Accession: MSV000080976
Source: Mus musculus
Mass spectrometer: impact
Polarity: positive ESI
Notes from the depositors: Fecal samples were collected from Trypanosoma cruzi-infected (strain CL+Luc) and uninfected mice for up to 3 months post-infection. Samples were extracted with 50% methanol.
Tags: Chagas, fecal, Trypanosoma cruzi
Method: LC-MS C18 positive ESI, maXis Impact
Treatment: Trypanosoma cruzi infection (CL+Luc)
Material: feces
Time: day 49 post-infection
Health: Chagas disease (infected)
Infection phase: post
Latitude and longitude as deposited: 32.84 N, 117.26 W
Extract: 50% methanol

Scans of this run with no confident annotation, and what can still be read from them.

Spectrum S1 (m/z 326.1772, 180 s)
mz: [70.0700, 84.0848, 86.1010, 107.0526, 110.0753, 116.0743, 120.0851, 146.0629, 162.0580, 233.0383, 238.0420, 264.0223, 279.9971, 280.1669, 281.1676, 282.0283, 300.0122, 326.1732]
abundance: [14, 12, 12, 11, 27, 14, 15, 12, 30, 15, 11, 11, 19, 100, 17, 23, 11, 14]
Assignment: Ion formula probably C20H24NO3+. Much of the strong signal is not assigned to this ion.

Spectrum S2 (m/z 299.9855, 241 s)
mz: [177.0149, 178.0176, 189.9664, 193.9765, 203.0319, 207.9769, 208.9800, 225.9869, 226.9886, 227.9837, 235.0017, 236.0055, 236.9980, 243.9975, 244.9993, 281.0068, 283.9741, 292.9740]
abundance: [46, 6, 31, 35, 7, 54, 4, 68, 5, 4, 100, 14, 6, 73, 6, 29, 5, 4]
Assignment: Likely metal adduct ion. Confidence 0.70.

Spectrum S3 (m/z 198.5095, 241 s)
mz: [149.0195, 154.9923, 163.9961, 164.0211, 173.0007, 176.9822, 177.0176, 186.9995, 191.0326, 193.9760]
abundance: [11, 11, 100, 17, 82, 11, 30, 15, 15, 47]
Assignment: Likely inorganic or metal-containing ion. A better scan would help confirm this. Confidence 0.57.

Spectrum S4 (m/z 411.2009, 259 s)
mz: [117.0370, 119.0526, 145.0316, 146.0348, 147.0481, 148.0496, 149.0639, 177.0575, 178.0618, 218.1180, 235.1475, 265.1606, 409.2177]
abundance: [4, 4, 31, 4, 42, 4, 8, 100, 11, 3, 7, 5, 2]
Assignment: Ranked ion formulas (unconfirmed): C17H35N2O5S2+ (87% of fragment height).

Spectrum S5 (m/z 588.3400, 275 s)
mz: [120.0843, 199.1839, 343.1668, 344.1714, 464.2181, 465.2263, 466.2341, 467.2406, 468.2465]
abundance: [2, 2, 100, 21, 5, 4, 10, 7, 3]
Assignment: Ranked ion formulas (unconfirmed): C29H50NO11+ (85% of fragment height).

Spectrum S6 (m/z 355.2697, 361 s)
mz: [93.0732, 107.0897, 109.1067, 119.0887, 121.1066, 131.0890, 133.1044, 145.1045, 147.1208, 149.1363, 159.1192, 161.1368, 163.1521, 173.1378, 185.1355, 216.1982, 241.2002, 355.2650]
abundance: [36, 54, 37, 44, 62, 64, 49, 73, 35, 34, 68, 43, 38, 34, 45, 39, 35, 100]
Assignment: Ranked ion formulas (unconfirmed): C21H39O2S+ (65% of fragment height).

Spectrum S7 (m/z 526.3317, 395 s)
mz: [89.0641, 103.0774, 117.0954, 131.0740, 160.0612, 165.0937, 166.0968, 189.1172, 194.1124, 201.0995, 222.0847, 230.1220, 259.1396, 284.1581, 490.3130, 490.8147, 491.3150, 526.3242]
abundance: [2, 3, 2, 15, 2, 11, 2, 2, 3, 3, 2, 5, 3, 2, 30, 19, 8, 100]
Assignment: Mass differences fit 2 H2O to 490.3130.

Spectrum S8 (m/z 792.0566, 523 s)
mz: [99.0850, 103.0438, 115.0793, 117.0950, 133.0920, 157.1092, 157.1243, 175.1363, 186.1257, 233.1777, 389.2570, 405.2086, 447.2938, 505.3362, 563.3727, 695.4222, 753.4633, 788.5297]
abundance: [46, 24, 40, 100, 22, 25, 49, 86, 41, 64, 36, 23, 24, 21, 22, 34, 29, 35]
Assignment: No confident match or formula.

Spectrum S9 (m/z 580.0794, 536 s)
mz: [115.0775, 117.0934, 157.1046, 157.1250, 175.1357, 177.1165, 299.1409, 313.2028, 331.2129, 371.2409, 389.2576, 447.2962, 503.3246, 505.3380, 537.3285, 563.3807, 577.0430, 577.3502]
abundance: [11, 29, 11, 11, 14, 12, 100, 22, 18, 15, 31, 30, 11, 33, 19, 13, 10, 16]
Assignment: No annotation.
